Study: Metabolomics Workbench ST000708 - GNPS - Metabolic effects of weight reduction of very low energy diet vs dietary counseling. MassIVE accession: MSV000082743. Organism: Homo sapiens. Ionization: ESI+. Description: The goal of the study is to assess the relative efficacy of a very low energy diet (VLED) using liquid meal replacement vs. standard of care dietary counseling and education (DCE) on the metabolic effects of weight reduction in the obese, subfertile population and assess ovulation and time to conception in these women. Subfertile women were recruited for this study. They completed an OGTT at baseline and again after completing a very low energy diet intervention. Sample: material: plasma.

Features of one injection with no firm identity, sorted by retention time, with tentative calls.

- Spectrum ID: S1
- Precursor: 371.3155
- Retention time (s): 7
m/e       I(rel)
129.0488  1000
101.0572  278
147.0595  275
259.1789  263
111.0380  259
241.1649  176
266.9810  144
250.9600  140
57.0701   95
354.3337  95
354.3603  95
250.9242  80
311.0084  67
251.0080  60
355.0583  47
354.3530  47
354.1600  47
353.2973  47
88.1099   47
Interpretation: Ion formula C22H43O4+; adduct and structure open. A better scan would help confirm this. Some main peaks are unassigned, so the spectrum may be mixed.

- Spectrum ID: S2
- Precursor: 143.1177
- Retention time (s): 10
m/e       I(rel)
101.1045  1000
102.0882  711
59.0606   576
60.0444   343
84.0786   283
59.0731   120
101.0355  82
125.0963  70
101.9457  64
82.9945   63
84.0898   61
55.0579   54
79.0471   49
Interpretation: Fragments with one fitting formula: 60.0444 C2H6NO+, 59.0606 C2H7N2+.

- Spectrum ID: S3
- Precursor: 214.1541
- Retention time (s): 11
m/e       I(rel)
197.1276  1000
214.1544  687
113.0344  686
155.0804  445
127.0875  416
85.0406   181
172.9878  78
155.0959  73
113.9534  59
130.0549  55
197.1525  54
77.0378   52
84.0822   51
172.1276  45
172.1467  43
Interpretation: Neutral losses: NH3 to 197.1276, C3H9N to 155.0804. Fragments with one fitting formula: 127.0875 C6H11N2O+, 113.0344 C4H5N2O2+, 85.0406 C3H5N2O+. Candidate ion formulas, none certain: C8H21N3NaO2+ (55% of fragment height).

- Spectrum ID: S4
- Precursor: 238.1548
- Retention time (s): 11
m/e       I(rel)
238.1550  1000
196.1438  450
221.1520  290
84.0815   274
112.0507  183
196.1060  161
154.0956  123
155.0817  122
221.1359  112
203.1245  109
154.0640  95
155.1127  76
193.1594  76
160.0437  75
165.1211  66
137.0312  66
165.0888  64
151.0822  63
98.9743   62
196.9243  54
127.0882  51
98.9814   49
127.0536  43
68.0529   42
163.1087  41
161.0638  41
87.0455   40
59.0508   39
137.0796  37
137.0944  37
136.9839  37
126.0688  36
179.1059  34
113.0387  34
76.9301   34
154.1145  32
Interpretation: Neutral losses: C2H2O to 196.1438. Fragments with one fitting formula: 112.0507 C4H6N3O+, 84.0815 C5H10N+. Commonly read as 84.0815 (lysine or pipecolate immonium), though other structures fit.

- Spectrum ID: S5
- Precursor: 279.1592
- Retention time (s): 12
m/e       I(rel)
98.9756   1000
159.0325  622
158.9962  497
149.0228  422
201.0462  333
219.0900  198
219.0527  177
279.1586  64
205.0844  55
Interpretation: Probably not a sample metabolite as such: calcium adduct ion, CaC10H27N2O4+. (p = 0.73)

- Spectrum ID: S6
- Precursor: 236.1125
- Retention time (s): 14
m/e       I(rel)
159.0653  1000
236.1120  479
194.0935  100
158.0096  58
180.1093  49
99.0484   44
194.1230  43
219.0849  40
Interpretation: Likely triacetin, CC(=O)OCC(COC(C)=O)OC(C)=O or a close isomer (C9H14O6, [M+NH4]+). (p = 0.78).
Peaks:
m/z 159.0653 C7H11O4+
m/z 236.1120 C9H18NO6+ precursor
Ranked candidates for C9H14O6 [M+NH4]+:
triacetin, CC(=O)OCC(COC(C)=O)OC(C)=O 0.39
none of these 0.61

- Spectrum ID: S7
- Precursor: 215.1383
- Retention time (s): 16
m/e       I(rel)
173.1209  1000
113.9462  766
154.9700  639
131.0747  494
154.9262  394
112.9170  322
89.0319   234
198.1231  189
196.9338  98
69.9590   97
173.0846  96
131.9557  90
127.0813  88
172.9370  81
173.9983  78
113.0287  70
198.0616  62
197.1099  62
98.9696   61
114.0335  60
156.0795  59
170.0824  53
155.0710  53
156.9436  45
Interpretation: Ion formula probably C10H19N2O3+. A better scan would help confirm this. Some main peaks are unassigned, so the spectrum may be mixed.

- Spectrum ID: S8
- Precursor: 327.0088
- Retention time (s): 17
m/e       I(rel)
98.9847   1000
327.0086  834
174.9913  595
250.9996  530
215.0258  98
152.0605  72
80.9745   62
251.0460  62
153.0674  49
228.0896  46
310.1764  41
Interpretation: Ion C9H19Cl3O4P+, likely [M+H]+ of C9H18Cl3O4P; structure open.

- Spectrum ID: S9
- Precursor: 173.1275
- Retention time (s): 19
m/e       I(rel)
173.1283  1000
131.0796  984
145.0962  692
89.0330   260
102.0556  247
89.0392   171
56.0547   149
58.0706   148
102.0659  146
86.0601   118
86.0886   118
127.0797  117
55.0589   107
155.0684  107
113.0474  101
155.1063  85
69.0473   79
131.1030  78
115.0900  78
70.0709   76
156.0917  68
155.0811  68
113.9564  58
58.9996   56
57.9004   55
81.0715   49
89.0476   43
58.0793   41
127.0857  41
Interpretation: Neutral losses: C2H4 to 145.0962, C3H6 to 131.0796. Fragments with one fitting formula: 102.0659 C3H8N3O+, 102.0556 C4H8NO2+, 86.0601 C4H8NO+.

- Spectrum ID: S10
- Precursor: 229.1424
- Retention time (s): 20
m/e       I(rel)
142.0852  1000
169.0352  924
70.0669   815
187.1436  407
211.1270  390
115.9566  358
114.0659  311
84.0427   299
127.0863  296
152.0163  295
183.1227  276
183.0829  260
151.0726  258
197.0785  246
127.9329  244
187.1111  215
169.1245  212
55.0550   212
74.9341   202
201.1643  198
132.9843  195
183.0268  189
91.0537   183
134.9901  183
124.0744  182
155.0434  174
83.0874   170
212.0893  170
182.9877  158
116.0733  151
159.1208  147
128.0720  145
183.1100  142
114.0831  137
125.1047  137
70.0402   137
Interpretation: Fragments with one fitting formula: 114.0659 C4H8N3O+, 55.0550 C4H7+.

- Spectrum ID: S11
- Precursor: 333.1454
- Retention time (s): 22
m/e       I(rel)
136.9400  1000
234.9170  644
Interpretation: Ion formula probably C17H21N2O5+. A better scan would help confirm this. Some main peaks are unassigned, so the spectrum may be mixed.

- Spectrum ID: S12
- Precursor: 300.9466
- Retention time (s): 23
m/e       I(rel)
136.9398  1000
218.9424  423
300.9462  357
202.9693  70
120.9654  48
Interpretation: Reads as inorganic or metal-containing ion. (p = 0.80)

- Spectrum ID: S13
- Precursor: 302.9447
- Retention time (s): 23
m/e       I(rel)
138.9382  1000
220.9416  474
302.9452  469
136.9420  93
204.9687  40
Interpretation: Reads as inorganic or metal-containing ion. (p = 0.80)

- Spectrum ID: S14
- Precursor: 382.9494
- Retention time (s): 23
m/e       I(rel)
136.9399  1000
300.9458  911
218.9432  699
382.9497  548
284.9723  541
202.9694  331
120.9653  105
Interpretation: Reads as inorganic or metal-containing ion. (p = 0.80)

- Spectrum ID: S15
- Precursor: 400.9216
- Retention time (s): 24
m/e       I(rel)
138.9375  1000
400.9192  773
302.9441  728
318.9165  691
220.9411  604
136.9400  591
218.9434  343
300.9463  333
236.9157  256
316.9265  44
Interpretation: Reads as inorganic or metal-containing ion. (p = 0.80)

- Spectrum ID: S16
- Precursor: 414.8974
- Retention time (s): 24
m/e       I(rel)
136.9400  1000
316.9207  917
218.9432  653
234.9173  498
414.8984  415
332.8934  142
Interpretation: Reads as inorganic or metal-containing ion. (p = 0.80)
